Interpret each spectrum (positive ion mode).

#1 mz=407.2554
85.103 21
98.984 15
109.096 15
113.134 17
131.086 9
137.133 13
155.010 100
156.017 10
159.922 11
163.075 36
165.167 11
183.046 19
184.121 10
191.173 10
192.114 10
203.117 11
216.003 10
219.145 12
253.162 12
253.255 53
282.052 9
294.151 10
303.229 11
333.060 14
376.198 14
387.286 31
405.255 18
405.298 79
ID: Best ion formula, uncertain: C20H40O6P+. RT = 9.0 min

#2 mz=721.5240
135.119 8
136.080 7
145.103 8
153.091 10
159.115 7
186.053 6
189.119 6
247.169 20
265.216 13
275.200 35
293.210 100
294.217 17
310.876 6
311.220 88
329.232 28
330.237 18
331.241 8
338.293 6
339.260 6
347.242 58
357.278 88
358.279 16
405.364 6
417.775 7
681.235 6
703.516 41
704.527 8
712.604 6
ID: Losses from the precursor: H2O to 703.516. No formula scored well. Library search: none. RT = 9.0 min

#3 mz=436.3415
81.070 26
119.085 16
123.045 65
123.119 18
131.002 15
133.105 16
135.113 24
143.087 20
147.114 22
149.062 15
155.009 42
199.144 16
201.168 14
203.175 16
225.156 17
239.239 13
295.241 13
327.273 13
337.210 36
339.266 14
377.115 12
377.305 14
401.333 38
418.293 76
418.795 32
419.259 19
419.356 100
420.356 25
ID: Best ion formula, uncertain: C26H46NO4+. Much of the strong signal is not assigned to this ion. RT = 9.0 min

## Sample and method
Species: Mus musculus
Acquired on: maXis
Run details: extract: ethanol-water (9:1); genotype: wild type; strain: C57Bl/6; antibiotics: none; method: reverse phase C18, ESI positive, maXis Impact HD; treatment: normal chow diet; time: 6 months; material: feces
Dataset: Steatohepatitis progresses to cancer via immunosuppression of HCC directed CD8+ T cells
